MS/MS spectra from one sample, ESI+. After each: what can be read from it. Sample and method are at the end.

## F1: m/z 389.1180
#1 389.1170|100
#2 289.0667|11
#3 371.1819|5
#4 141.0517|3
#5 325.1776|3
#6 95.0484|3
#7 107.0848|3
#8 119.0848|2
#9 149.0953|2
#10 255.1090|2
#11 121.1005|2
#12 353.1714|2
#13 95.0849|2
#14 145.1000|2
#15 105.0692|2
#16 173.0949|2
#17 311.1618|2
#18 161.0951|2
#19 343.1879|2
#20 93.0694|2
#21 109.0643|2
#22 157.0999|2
Tentative composition C18H22NaO8+. (p = 0.72). Retention 7.5 min.
Annotated peaks: 389.1170 C18H22NaO8+ precursor; 289.0667 C13H14NaO6+; 173.0949 C12H13O+; 161.0951 C11H13O+; 157.0999 C12H13+; 149.0953 C10H13O+; 145.1000 C11H13+; 141.0517 C5H10NaO3+; 121.1005 C9H13+; 119.0848 C9H11+; 109.0643 C7H9O+; 107.0848 C8H11+; 105.0692 C8H9+; 95.0849 C7H11+; 95.0484 C6H7O+; 93.0694 C7H9+

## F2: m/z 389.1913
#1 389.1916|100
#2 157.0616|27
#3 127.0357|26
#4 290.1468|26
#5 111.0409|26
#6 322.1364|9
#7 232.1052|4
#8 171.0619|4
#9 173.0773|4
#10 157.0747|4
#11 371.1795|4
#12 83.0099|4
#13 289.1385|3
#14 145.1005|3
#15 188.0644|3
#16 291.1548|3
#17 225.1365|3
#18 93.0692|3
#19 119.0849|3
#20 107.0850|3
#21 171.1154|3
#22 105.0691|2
C20H30NaO6+; most likely C20H30O6 as [M+Na]+. No structure assigned. Another ion of the same compound would help confirm this. (p = 0.90). Retention 7.6 min.
Annotated peaks: 389.1916 C20H30NaO6+ precursor; 371.1795 C20H28NaO5+ (loss of H2O); 322.1364 C15H23NaO6+•; 291.1548 C15H24NaO4+ (loss of C5H6O2); 290.1468 C15H23NaO4+•; 289.1385 C15H22NaO4+; 232.1052 C12H17NaO3+•; 173.0773 C6H14NaO4+; 171.1154 C13H15+; 171.0619 C6H12NaO4+; 157.0616 C9H10NaO+; 145.1005 C11H13+; 127.0357 C4H8NaO3+; 119.0849 C9H11+; 111.0409 C4H8NaO2+; 107.0850 C8H11+; 105.0691 C8H9+; 93.0692 C7H9+; 83.0099 C2H4NaO2+

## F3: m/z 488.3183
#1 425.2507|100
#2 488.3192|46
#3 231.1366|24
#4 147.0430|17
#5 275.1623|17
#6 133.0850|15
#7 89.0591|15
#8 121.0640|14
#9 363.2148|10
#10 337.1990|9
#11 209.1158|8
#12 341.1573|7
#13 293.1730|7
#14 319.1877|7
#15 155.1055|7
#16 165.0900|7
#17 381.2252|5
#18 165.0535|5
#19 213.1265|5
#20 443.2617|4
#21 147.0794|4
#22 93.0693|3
C25H46NO8+; most likely C25H42O8 as [M+NH4]+. No structure assigned. This scan alone may not settle the call. (p = 0.74). Retention 7.5 min.
Annotated peaks: 488.3192 C25H46NO8+ precursor; 443.2617 C23H39O8+ (loss of C2H7N); 425.2507 C23H37O7+ (loss of C2H9NO); 231.1366 C15H19O2+; 213.1265 C15H17O+; 209.1158 C12H17O3+; 165.0900 C10H13O2+; 165.0535 C9H9O3+; 155.1055 C9H15O2+; 147.0430 C9H7O2+; 133.0850 C6H13O3+; 121.0640 C8H9O+; 89.0591 C4H9O2+

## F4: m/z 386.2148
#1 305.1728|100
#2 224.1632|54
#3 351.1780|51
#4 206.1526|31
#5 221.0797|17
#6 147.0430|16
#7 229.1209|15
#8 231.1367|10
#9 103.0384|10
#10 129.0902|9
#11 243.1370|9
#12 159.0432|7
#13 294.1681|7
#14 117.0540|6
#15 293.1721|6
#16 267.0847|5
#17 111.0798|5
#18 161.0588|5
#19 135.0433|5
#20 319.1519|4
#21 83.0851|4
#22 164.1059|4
Tentative composition C19H32NO7+. This spectrum alone may not be enough to confirm it. (p = 0.54). Retention 7.5 min.
Annotated peaks: 351.1780 C19H27O6+ (loss of H2O + NH3); 319.1519 C18H23O5+ (loss of CH9NO2); 305.1728 C18H25O4+ (loss of CH7NO3); 294.1681 C16H24NO4+ (loss of C3H8O3); 293.1721 C17H25O4+ (loss of C2H7NO3); 243.1370 C16H19O2+; 224.1632 C13H22NO2+; 206.1526 C13H20NO+; 161.0588 C10H9O2+; 159.0432 C10H7O2+; 147.0430 C9H7O2+; 135.0433 C8H7O2+; 129.0902 C7H13O2+; 117.0540 C5H9O3+; 111.0798 C7H11O+; 103.0384 C4H7O3+; 83.0851 C6H11+

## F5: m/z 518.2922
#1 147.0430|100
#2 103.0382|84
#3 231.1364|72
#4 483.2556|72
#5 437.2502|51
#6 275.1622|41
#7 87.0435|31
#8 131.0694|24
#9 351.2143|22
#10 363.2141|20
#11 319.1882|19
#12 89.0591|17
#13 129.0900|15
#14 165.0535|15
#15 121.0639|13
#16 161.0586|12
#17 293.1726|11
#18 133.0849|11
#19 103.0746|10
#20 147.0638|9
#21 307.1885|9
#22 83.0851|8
C25H44NO10+; most likely C25H40O10 as [M+NH4]+. No structure assigned. (p = 0.89). Retention 7.7 min.
Annotated peaks: 483.2556 C25H39O9+ (loss of H2O + NH3); 437.2502 C24H37O7+ (loss of CH7NO3); 351.2143 C20H31O5+; 307.1885 C18H27O4+; 293.1726 C17H25O4+; 275.1622 C17H23O3+; 231.1364 C15H19O2+; 165.0535 C9H9O3+; 161.0586 C10H9O2+; 147.0638 C6H11O4+; 147.0430 C9H7O2+; 133.0849 C6H13O3+; 131.0694 C6H11O3+; 129.0900 C7H13O2+; 121.0639 C8H9O+; 103.0746 C5H11O2+; 103.0382 C4H7O3+; 89.0591 C4H9O2+; 87.0435 C4H7O2+; 83.0851 C6H11+

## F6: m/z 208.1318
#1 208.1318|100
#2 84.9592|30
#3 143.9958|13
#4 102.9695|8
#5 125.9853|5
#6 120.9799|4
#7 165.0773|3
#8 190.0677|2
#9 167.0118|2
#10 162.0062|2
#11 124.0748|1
Tentative composition C12H18NO2+. Retention 7.7 min.

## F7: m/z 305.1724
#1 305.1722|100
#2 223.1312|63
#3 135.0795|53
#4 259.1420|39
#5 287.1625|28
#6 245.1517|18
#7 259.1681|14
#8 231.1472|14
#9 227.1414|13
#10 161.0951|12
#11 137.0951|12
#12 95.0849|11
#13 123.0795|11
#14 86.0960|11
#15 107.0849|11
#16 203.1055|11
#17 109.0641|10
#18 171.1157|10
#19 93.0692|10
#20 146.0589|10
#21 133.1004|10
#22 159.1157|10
Precursor loses H2O to 287.1625, CH2O2 to 259.1681, C2H4O2 to 245.1517, C6H10O4 to 159.1157. Low-mass fragments fit 171.1157 C13H15+, 159.1157 C12H15+, 137.0951 C9H13O+, 135.0795 C9H11O+, 133.1004 C10H13+, 123.0795 C8H11O+, 109.0641 C7H9O+, 107.0849 C8H11+, 95.0849 C7H11+, 93.0692 C7H9+, 86.0960 C5H12N+. Possible markers: 86.0960 (leucine or isoleucine immonium). Retention 7.6 min.

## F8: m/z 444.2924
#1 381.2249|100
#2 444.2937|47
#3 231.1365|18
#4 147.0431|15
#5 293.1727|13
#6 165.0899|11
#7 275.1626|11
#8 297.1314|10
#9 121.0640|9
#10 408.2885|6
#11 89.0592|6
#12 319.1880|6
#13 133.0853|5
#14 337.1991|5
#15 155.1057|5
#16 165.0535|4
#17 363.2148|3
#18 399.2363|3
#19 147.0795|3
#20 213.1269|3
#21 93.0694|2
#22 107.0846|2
Tentative composition C23H42NO7+. This spectrum alone may not be enough to confirm it. (p = 0.59). Retention 7.4 min.
Annotated peaks: 444.2937 C23H42NO7+ precursor; 381.2249 C21H33O6+ (loss of C2H9NO); 231.1365 C15H19O2+; 165.0899 C10H13O2+; 155.1057 C9H15O2+; 147.0431 C9H7O2+; 133.0853 C6H13O3+; 121.0640 C8H9O+; 89.0592 C4H9O2+

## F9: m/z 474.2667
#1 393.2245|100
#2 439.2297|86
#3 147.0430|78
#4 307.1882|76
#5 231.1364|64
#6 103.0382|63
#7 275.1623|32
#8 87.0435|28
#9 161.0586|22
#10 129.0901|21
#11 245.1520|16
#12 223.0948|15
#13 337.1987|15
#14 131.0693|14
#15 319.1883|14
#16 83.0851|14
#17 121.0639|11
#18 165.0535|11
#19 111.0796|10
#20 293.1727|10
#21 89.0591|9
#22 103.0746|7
C23H40NO9+; most likely C23H36O9 as [M+NH4]+. No structure assigned. (p = 0.89). Retention 7.6 min.
Annotated peaks: 439.2297 C23H35O8+ (loss of H2O + NH3); 393.2245 C22H33O6+ (loss of CH7NO3); 337.1987 C19H29O5+; 307.1882 C18H27O4+; 293.1727 C17H25O4+; 245.1520 C16H21O2+; 231.1364 C15H19O2+; 223.0948 C12H15O4+; 165.0535 C9H9O3+; 161.0586 C10H9O2+; 147.0430 C9H7O2+; 131.0693 C6H11O3+; 129.0901 C7H13O2+; 121.0639 C8H9O+; 111.0796 C7H11O+; 103.0746 C5H11O2+; 103.0382 C4H7O3+; 89.0591 C4H9O2+; 87.0435 C4H7O2+; 83.0851 C6H11+

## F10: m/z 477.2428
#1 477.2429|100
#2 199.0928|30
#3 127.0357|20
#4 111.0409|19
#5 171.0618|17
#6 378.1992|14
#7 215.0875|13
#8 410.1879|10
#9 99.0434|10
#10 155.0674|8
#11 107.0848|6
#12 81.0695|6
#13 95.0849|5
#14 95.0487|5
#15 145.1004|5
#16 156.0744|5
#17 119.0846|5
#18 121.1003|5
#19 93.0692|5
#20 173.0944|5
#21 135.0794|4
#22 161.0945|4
C24H38NaO8+; most likely C24H38O8 as [M+Na]+. No structure assigned. (p = 0.82). Retention 7.8 min.
Annotated peaks: 477.2429 C24H38NaO8+ precursor; 410.1879 C19H31NaO8+•; 378.1992 C19H31NaO6+•; 215.0875 C8H16NaO5+; 199.0928 C8H16NaO4+; 173.0944 C12H13O+; 171.0618 C6H12NaO4+; 161.0945 C11H13O+; 155.0674 C6H12NaO3+; 145.1004 C11H13+; 135.0794 C9H11O+; 127.0357 C4H8NaO3+; 121.1003 C9H13+; 119.0846 C9H11+; 111.0409 C4H8NaO2+; 107.0848 C8H11+; 99.0434 C5H7O2+; 95.0849 C7H11+; 95.0487 C6H7O+; 93.0692 C7H9+; 81.0695 C6H9+

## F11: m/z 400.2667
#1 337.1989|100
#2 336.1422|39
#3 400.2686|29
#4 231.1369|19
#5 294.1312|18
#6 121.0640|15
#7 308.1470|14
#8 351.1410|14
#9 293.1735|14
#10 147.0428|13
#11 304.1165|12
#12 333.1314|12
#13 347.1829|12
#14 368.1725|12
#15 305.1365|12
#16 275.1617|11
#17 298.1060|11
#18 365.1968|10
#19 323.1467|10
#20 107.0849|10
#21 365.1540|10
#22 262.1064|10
Ion formula C21H38NO6+; adduct and structure open. This scan alone may not settle the call. Some main peaks are unassigned, so the spectrum may be mixed. Retention 7.2 min.

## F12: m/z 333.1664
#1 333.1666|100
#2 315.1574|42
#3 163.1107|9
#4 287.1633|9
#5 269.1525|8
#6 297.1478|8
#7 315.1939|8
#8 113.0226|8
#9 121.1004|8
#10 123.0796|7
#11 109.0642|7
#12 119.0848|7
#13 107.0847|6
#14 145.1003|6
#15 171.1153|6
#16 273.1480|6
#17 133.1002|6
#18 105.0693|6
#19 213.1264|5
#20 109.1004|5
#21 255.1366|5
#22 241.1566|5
Tentative composition C19H25O5+. This scan alone may not settle the call. (p = 0.72). Retention 7.2 min.
Annotated peaks: 333.1666 C19H25O5+ precursor; 315.1574 C19H23O4+ (loss of H2O); 287.1633 C18H23O3+ (loss of CH2O2); 269.1525 C18H21O2+ (loss of CH2O2 + H2O); 255.1366 C17H19O2+ (loss of C2H6O3); 241.1566 C17H21O+ (loss of C2H4O4); 213.1264 C15H17O+; 171.1153 C13H15+; 163.1107 C11H15O+; 145.1003 C11H13+; 133.1002 C10H13+; 123.0796 C8H11O+; 121.1004 C9H13+; 119.0848 C9H11+; 113.0226 C5H5O3+; 109.1004 C8H13+; 109.0642 C7H9O+; 107.0847 C8H11+; 105.0693 C8H9+

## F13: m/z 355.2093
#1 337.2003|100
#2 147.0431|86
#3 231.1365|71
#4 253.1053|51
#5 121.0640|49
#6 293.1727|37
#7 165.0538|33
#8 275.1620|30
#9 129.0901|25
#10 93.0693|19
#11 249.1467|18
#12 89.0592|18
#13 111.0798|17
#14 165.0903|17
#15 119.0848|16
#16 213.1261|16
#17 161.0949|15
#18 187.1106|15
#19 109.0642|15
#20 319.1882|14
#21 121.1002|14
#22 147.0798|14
C19H31O6+; most likely C19H30O6 as [M+H]+. No structure assigned. Likely class: Organooxygen compounds. (p = 0.96). Retention 7.3 min.
Annotated peaks: 319.1882 C19H27O4+ (loss of 2 H2O); 293.1727 C17H25O4+ (loss of C2H6O2); 275.1620 C17H23O3+ (loss of C2H8O3); 253.1053 C13H17O5+; 249.1467 C15H21O3+; 187.1106 C13H15O+; 165.0903 C10H13O2+; 165.0538 C9H9O3+; 161.0949 C11H13O+; 147.0798 C10H11O+; 147.0431 C9H7O2+; 129.0901 C7H13O2+; 121.1002 C9H13+; 121.0640 C8H9O+; 119.0848 C9H11+; 111.0798 C7H11O+; 109.0642 C7H9O+; 93.0693 C7H9+; 89.0592 C4H9O2+

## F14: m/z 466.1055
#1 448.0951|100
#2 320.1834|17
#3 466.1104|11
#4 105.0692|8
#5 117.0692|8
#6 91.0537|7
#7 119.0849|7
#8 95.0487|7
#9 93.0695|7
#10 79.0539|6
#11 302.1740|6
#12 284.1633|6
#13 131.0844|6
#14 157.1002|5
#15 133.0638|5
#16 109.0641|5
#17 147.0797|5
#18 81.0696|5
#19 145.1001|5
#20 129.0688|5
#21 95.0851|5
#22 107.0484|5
Precursor loses H2O to 448.0951. Candidate ion formulas, none certain: C21H25NO7PS+ (93% of fragment height); C22H25ClNO6S+ (93% of fragment height). Top candidate: [M+H]+ of C21H24NO7PS. If C21H25NO7PS+: fragment formulas: 448.0951 C21H23NO6PS+, 302.1740 C18H24NO3+, 284.1633 C18H22NO2+, 157.1002 C12H13+, 147.0797 C10H11O+, 145.1001 C11H13+, 133.0638 C9H9O+, 131.0844 C10H11+, 129.0688 C10H9+, 119.0849 C9H11+, 117.0692 C9H9+, 109.0641 C7H9O+, 107.0484 C7H7O+, 105.0692 C8H9+, 95.0851 C7H11+, 95.0487 C6H7O+, 93.0695 C7H9+, 91.0537 C7H7+, 81.0696 C6H9+, 79.0539 C6H7+. Retention 7.3 min.

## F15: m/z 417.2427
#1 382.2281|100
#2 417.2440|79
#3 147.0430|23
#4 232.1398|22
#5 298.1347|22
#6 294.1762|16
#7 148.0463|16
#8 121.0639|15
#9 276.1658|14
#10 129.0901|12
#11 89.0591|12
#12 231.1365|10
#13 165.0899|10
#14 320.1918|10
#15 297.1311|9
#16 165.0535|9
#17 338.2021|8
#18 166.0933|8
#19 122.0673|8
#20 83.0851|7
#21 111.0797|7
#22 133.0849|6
Tentative composition C19H38NaO8+. Another ion of the same compound would help confirm this. Some main peaks are unassigned, so the spectrum may be mixed. Retention 7.4 min.

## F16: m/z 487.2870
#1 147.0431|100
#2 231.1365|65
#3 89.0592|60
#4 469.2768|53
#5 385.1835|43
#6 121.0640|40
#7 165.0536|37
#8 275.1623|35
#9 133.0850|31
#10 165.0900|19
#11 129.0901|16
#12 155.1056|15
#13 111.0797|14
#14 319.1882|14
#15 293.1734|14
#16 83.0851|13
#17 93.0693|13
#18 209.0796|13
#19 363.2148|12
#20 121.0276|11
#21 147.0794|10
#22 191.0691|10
C25H43O9+; most likely C25H42O9 as [M+H]+. No structure assigned. (p = 0.86). Retention 7.6 min.
Annotated peaks: 469.2768 C25H41O8+ (loss of H2O); 385.1835 C19H29O8+; 293.1734 C17H25O4+; 231.1365 C15H19O2+; 209.0796 C11H13O4+; 191.0691 C11H11O3+; 165.0900 C10H13O2+; 165.0536 C9H9O3+; 155.1056 C9H15O2+; 147.0794 C10H11O+; 147.0431 C9H7O2+; 133.0850 C6H13O3+; 129.0901 C7H13O2+; 121.0640 C8H9O+; 121.0276 C7H5O2+; 111.0797 C7H11O+; 93.0693 C7H9+; 89.0592 C4H9O2+; 83.0851 C6H11+

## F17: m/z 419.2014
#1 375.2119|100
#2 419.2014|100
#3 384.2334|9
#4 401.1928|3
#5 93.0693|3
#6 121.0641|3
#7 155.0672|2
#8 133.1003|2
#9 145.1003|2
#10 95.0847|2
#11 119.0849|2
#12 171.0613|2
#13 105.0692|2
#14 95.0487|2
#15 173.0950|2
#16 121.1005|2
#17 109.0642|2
C21H32NaO7+; most likely C21H32O7 as [M+Na]+. No structure assigned. (p = 0.86). Retention 7.4 min.
Annotated peaks: 419.2014 C21H32NaO7+ precursor; 375.2119 C20H32NaO5+ (loss of CO2)

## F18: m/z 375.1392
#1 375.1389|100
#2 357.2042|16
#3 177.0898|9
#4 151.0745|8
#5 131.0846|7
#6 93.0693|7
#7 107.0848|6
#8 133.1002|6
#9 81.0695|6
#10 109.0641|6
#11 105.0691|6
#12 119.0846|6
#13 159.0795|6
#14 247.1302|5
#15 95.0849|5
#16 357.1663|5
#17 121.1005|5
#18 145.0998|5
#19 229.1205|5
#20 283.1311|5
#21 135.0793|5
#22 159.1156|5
Low-mass fragments fit 159.1156 C12H15+, 151.0745 C9H11O2+, 145.0998 C11H13+, 135.0793 C9H11O+, 133.1002 C10H13+, 131.0846 C10H11+, 121.1005 C9H13+, 119.0846 C9H11+, 109.0641 C7H9O+, 107.0848 C8H11+, 105.0691 C8H9+, 95.0849 C7H11+, 93.0693 C7H9+, 81.0695 C6H9+. Retention 7.7 min.

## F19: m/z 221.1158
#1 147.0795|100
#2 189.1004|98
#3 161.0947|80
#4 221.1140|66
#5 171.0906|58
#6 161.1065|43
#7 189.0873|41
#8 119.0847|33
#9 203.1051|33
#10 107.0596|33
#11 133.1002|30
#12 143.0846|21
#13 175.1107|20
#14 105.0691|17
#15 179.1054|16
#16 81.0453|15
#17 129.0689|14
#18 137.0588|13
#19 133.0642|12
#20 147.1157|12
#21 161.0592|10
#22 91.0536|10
Precursor loses H2O to 203.1051, C2H2O to 179.1054, CH2O2 to 175.1107, C2H4O2 to 161.0947. Low-mass fragments fit 161.1065 C10H13N2+, 161.0947 C11H13O+, 147.1157 C11H15+, 143.0846 C11H11+, 137.0588 C8H9O2+, 133.1002 C10H13+, 129.0689 C10H9+, 119.0847 C9H11+, 105.0691 C8H9+, 91.0536 C7H7+. Retention 7.2 min.

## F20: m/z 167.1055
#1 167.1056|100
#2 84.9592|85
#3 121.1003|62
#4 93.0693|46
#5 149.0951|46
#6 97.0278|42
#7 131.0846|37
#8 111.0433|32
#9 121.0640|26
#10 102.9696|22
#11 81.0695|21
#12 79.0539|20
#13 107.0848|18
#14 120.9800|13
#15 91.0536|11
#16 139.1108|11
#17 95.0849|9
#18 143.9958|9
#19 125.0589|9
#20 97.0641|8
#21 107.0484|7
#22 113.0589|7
Ion formula C10H15O2+; adduct and structure open. (p = 1.00). Retention 7.4 min.
Annotated peaks: 167.1056 C10H15O2+ precursor; 149.0951 C10H13O+ (loss of H2O); 139.1108 C9H15O+ (loss of CO); 131.0846 C10H11+ (loss of 2 H2O); 125.0589 C7H9O2+ (loss of C3H6); 121.1003 C9H13+ (loss of CH2O2); 121.0640 C8H9O+ (loss of C2H6O); 113.0589 C6H9O2+ (loss of C4H6); 111.0433 C6H7O2+ (loss of C4H8); 107.0848 C8H11+ (loss of C2H4O2); 107.0484 C7H7O+ (loss of C3H8O); 97.0641 C6H9O+ (loss of C4H6O); 97.0278 C5H5O2+ (loss of C5H10); 95.0849 C7H11+ (loss of C3H4O2); 93.0693 C7H9+ (loss of C3H6O2); 91.0536 C7H7+ (loss of C3H8O2); 81.0695 C6H9+ (loss of C4H6O2); 79.0539 C6H7+ (loss of C4H8O2)

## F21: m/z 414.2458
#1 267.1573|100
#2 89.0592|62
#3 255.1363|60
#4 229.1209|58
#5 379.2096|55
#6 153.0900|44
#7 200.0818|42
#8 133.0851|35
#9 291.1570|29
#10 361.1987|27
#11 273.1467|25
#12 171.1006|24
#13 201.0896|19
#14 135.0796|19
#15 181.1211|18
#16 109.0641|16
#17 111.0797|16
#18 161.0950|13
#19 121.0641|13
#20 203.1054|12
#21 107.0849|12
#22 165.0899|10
C21H36NO7+; most likely C21H32O7 as [M+NH4]+. No structure assigned. (p = 0.80). Retention 7.4 min.
Annotated peaks: 379.2096 C21H31O6+ (loss of H2O + NH3); 361.1987 C21H29O5+ (loss of 2 H2O + NH3); 267.1573 C15H23O4+; 203.1054 C13H15O2+; 201.0896 C13H13O2+; 200.0818 C13H12O2+•; 181.1211 C11H17O2+; 171.1006 C9H15O3+; 165.0899 C10H13O2+; 161.0950 C11H13O+; 153.0900 C9H13O2+; 135.0796 C9H11O+; 133.0851 C6H13O3+; 121.0641 C8H9O+; 111.0797 C7H11O+; 109.0641 C7H9O+; 107.0849 C8H11+; 89.0592 C4H9O2+

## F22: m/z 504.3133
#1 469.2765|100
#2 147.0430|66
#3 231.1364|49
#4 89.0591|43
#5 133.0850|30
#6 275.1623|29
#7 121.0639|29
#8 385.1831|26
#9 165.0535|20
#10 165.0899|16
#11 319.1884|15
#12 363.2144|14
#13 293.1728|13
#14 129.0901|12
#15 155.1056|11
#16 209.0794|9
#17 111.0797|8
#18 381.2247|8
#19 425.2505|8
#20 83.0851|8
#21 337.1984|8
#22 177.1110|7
C25H46NO9+; most likely C25H42O9 as [M+NH4]+. No structure assigned. (p = 0.79). Retention 7.6 min.
Annotated peaks: 469.2765 C25H41O8+ (loss of H2O + NH3); 425.2505 C23H37O7+ (loss of C2H9NO2); 275.1623 C17H23O3+; 231.1364 C15H19O2+; 209.0794 C11H13O4+; 177.1110 C8H17O4+; 165.0899 C10H13O2+; 165.0535 C9H9O3+; 155.1056 C9H15O2+; 147.0430 C9H7O2+; 133.0850 C6H13O3+; 129.0901 C7H13O2+; 121.0639 C8H9O+; 111.0797 C7H11O+; 89.0591 C4H9O2+; 83.0851 C6H11+

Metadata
Source given for the study: environmental samples
Acquired on: Q Exactive
Study design: Non-targeted metabolomics of solid-phase extracted dissolved organic matter from seawater and sea spray aerosol produced in a marine aerosol reactor tank during induced phytoplankton blooms. Samples come from several bloom stages and blanks.
Preparation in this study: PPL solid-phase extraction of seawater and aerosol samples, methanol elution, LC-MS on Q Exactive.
Sample: material: seawater dissolved organic matter; extract: PPL solid-phase extraction, methanol elution; time: bloom 3
Project: IIN - MART2018 Sea Spray Aerosol
